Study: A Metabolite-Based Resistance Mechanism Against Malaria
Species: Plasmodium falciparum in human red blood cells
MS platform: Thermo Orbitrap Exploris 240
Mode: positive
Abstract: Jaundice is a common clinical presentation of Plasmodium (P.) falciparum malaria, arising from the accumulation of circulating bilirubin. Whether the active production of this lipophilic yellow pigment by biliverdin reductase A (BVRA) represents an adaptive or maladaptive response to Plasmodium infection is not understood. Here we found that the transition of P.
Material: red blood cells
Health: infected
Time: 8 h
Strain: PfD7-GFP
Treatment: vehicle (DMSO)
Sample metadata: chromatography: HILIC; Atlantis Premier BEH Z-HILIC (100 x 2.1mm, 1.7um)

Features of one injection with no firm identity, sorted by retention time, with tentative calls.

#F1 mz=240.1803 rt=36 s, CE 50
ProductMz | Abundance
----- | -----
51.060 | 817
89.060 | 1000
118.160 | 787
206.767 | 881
Ion formula probably C10H26NO5+. Some main peaks are unassigned, so the spectrum may be mixed. The spectrum may be mixed.

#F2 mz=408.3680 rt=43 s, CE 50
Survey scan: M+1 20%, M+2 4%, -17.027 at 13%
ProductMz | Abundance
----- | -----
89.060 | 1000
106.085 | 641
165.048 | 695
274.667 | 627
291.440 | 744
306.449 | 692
Ion formula probably C22H50NO5+. A better scan would help confirm this. Some main peaks are unassigned, so the spectrum may be mixed.

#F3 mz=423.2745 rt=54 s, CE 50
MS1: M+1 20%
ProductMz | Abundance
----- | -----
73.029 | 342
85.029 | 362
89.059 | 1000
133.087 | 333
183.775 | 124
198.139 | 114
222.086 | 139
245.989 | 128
Fragments with one fitting formula: 89.059 C4H9O2+, 85.029 C4H5O2+, 73.029 C3H5O2+. Candidate ion formulas, none certain: C24H39O6+ (score 0.10, explains 52%).

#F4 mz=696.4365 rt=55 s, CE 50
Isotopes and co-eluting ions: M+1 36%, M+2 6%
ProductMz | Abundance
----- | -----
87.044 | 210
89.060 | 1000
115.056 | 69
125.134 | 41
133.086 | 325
[M+NH4]+ of C30H62O16, probably HO-PEG15-OH, OCCOCCOCCOCCOCCOCCOCCOCCOCCOCCOCCOCCOCCOCCOCCO. Estimated probability 0.88.
Assigned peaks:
  87.044 = C4H7O2+
  89.060 = C4H9O2+
  133.086 = C6H13O3+
Candidates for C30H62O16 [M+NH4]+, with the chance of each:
  HO-PEG15-OH, OCCOCCOCCOCCOCCOCCOCCOCCOCCOCCOCCOCCOCCOCCOCCO, p=0.88
  not listed, p=0.12

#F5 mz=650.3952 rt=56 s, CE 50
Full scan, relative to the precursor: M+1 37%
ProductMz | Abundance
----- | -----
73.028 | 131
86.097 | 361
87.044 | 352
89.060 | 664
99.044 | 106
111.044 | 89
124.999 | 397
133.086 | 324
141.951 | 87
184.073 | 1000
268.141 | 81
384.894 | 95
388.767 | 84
Fragments with one fitting formula: 133.086 C6H13O3+, 111.044 C6H7O2+, 99.044 C5H7O2+, 89.060 C4H9O2+, 87.044 C4H7O2+, 86.097 C5H12N+, 73.028 C3H5O2+.

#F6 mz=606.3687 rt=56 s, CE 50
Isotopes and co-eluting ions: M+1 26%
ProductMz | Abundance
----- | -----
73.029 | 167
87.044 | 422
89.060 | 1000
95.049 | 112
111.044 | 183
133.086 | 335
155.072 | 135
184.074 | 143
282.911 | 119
Likely multiply charged ion. This ion alone may not settle the call. Estimated probability 0.90.

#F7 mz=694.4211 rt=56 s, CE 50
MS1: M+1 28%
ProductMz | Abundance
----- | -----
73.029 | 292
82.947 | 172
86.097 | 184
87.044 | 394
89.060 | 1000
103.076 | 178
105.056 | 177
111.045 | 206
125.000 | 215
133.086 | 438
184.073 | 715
Fragments with one fitting formula: 133.086 C6H13O3+, 89.060 C4H9O2+, 87.044 C4H7O2+, 73.029 C3H5O2+.

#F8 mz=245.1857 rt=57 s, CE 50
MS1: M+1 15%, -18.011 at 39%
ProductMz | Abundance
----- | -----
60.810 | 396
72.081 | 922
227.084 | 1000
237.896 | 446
The ion is C12H25N2O3+. A better scan would help confirm this. Some main peaks are unassigned, so the spectrum may be mixed.

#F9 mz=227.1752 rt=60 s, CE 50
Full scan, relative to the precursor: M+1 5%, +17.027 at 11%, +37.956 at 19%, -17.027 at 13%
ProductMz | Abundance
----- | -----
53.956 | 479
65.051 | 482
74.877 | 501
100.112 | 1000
Ion formula probably C12H23N2O2+. Some main peaks are unassigned, so the spectrum may be mixed.

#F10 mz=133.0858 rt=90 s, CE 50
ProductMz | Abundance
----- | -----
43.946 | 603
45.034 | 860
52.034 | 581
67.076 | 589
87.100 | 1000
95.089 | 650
The ion is C6H13O3+. Possibly formed in the source. Some main peaks are unassigned, so the spectrum may be mixed.

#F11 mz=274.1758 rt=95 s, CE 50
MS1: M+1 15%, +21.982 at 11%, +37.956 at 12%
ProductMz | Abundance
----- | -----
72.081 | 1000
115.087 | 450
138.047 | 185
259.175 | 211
Ion formula probably C12H24N3O4+. Estimated probability 0.62.
Assigned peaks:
  72.081 = C4H10N+
  115.087 = C5H11N2O+ (loss of C7H13NO3)
  138.047 = C11H6+•

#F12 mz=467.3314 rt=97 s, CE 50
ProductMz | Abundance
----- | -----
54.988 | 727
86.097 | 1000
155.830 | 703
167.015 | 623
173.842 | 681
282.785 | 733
Ion formula probably C23H49NO6P+. What was isolated is the M+1 isotope of that ion.

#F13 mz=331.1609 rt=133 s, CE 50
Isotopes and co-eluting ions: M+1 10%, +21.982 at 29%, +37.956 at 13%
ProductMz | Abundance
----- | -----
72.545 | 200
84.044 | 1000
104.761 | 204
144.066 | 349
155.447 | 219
Ion formula probably C13H23N4O6+. A better scan would help confirm this. Estimated probability 0.81.
Assigned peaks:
  84.044 = C4H6NO+
  144.066 = C6H10NO3+ (loss of C7H13N3O3)

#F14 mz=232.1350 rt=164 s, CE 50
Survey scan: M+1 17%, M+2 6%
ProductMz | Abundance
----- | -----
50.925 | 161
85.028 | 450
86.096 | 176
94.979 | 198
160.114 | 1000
Fragments with one fitting formula: 86.096 C5H12N+, 85.028 C4H5O2+.

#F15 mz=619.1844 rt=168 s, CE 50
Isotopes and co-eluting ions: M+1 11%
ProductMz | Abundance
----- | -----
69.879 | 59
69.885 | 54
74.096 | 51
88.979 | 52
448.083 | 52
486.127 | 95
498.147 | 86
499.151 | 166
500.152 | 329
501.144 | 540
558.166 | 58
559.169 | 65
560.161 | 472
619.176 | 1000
Candidate ion formulas, none certain: C20H36N4O16P+ (score 0.46, explains 73%).
